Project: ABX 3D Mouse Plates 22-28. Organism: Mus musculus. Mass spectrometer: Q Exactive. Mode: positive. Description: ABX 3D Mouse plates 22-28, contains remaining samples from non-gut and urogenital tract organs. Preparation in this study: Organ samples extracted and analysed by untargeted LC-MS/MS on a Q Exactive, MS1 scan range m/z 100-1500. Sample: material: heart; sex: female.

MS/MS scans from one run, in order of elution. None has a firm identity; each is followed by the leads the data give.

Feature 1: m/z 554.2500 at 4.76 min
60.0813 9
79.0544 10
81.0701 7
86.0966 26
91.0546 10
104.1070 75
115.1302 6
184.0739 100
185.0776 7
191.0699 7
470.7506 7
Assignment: Small ions: 104.1070 C5H14NO+, 91.0546 C7H7+, 86.0966 C5H12N+, 81.0701 C6H9+, 79.0544 C6H7+, 60.0813 C3H10N+. Commonly read as 104.1070 (choline), though other structures fit. Ranked ion formulas (unconfirmed): C29H36N3O8+ (89% of fragment height). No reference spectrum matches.

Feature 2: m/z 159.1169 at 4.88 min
55.9349 7
76.9333 19
91.0543 10 C7H7+ (loss of C5H8)
94.9433 5
95.0857 10 C7H11+ (loss of C5H4)
102.0912 7
105.0700 10 C8H9+ (loss of C4H6)
117.0700 47 C9H9+ (loss of C3H6)
117.9596 58
128.9510 9
131.0856 45 C10H11+ (loss of C2H4)
135.9459 5
135.9701 13
159.1170 100 C12H15+ (precursor)
Assignment: The ion is C12H15+. Confidence 0.96.

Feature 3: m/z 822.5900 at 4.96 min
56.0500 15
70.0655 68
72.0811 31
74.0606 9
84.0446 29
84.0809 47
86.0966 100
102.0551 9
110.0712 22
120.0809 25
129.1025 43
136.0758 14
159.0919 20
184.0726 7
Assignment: Small ions: 159.0919 C10H11N2+, 136.0758 C8H10NO+, 129.1025 C6H13N2O+, 120.0809 C8H10N+, 110.0712 C5H8N3+, 102.0551 C4H8NO2+, 86.0966 C5H12N+, 84.0809 C5H10N+, 84.0446 C4H6NO+, 74.0606 C3H8NO+, 72.0811 C4H10N+, 70.0655 C4H8N+, 56.0500 C3H6N+. Commonly read as 159.0919 (tryptophan immonium), 120.0809 (phenylalanine immonium), 110.0712 (histidine immonium), though other structures fit. No confident formula. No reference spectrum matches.

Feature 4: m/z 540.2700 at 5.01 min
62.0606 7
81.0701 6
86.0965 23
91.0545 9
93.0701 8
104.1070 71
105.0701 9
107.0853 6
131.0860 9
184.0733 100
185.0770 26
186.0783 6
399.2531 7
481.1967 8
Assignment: Small ions: 131.0860 C10H11+, 107.0853 C8H11+, 105.0701 C8H9+, 104.1070 C5H14NO+, 93.0701 C7H9+, 91.0545 C7H7+, 86.0965 C5H12N+, 81.0701 C6H9+, 62.0606 C2H8NO+. Commonly read as 104.1070 (choline), though other structures fit. Ranked ion formulas (unconfirmed): C29H38N3O7+ (90% of fragment height). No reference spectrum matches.

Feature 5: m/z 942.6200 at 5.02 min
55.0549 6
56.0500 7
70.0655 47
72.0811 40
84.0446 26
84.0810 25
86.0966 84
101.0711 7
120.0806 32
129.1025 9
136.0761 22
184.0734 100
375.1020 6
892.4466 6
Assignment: Small ions: 136.0761 C8H10NO+, 129.1025 C6H13N2O+, 120.0806 C8H10N+, 101.0711 C4H9N2O+, 86.0966 C5H12N+, 84.0810 C5H10N+, 84.0446 C4H6NO+, 72.0811 C4H10N+, 70.0655 C4H8N+, 56.0500 C3H6N+, 55.0549 C4H7+. Commonly read as 136.0761 (tyrosine immonium), 120.0806 (phenylalanine immonium), 84.0810 (lysine or pipecolate immonium), though other structures fit. No confident formula. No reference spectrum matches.

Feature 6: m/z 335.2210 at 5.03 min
67.0546 21 C5H7+
79.0545 8 C6H7+
81.0702 26 C6H9+
93.0699 23 C7H9+
95.0856 31 C7H11+
105.0699 9 C8H9+
107.0856 18 C8H11+
109.1015 9 C8H13+
119.0858 18 C9H11+
121.1011 7 C9H13+
129.0547 20 C6H9O3+
131.0858 9 C10H11+
317.2104 32 C18H30NaO3+ (loss of H2O)
335.2202 100 C18H32NaO4+ (precursor)
Assignment: Tentative composition C18H32NaO4+. Confidence 0.64.

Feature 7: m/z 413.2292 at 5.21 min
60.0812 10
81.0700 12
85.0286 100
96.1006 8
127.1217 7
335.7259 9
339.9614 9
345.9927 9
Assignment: Small ions: 85.0286 C4H5O2+, 81.0700 C6H9+, 60.0812 C3H10N+. Commonly read as 85.0286 (the acylcarnitine marker), though other structures fit. No confident formula. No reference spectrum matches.

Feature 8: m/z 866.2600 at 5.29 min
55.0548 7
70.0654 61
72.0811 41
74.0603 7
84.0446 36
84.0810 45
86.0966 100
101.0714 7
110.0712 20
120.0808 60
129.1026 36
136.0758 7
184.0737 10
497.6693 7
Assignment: Small ions: 136.0758 C8H10NO+, 129.1026 C6H13N2O+, 120.0808 C8H10N+, 110.0712 C5H8N3+, 101.0714 C4H9N2O+, 86.0966 C5H12N+, 84.0810 C5H10N+, 84.0446 C4H6NO+, 74.0603 C3H8NO+, 72.0811 C4H10N+, 70.0654 C4H8N+, 55.0548 C4H7+. Commonly read as 120.0808 (phenylalanine immonium), 110.0712 (histidine immonium), 84.0810 (lysine or pipecolate immonium), though other structures fit. No confident formula. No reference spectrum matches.

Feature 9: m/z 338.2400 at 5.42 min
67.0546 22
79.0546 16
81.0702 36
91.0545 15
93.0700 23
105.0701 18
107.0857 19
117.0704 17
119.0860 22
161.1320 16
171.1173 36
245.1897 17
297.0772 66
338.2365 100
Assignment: Tentative composition C20H33O4+. What was isolated is the M+1 isotope of that ion. Confidence 0.52.

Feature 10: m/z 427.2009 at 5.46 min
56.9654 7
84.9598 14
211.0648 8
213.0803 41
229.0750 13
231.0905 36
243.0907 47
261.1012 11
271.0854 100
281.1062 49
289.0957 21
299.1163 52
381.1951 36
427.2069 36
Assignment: Losses from the precursor: CH2O2 to 381.1951. Ranked ion formulas (unconfirmed): C18H37O7P2+ (92% of fragment height). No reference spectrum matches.

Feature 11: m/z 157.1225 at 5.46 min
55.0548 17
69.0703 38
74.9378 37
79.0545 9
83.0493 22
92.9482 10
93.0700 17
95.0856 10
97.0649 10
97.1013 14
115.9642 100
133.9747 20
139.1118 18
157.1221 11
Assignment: The ion is C9H17O2+. A better scan would help confirm this. Much of the strong signal is not assigned to this ion.

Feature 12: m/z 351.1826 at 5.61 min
56.9654 15
81.0701 16 C6H9+
93.0700 18 C7H9+
95.0857 17 C7H11+
213.0796 29 C10H14ClN2O+
229.0749 63 C10H14ClN2O2+
243.0906 17 C11H16ClN2O2+
247.0849 18
255.0906 51 C12H16ClN2O2+ (loss of C7H12)
267.0905 34 C13H16ClN2O2+ (loss of C6H12)
269.1066 32 C13H18ClN2O2+ (loss of C6H10)
285.1007 24
333.1736 61 C19H26ClN2O+ (loss of H2O)
351.1835 100 C19H28ClN2O2+ (precursor)
Assignment: Tentative composition C19H28ClN2O2+. A better scan would help confirm this. Confidence 0.69.

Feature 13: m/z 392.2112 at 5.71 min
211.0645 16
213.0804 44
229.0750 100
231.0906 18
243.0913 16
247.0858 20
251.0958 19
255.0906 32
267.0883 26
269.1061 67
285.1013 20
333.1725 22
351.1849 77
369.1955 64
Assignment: Likely iron adduct ion: FeC18H37N2O2Na+. Confidence 0.63.

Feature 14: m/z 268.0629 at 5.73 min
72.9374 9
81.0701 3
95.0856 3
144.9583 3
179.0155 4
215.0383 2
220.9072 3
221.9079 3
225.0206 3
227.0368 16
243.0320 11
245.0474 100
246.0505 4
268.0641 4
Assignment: Likely iron adduct ion: FeC11H18NO3+. Confidence 0.57.

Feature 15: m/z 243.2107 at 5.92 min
115.9645 13
116.9718 22
131.0861 20 C10H11+
145.1014 25 C11H13+ (loss of C7H14)
147.1170 12 C11H15+ (loss of C7H12)
159.1175 15 C12H15+ (loss of C6H12)
173.1331 25 C13H17+ (loss of C5H10)
187.1490 16 C14H19+ (loss of C4H8)
202.8960 7
210.8847 19
220.9070 18
233.9011 32
238.8788 25
243.2107 100 C18H27+ (precursor)
Assignment: The ion is C18H27+. A better scan would help confirm this. Confidence 0.98.
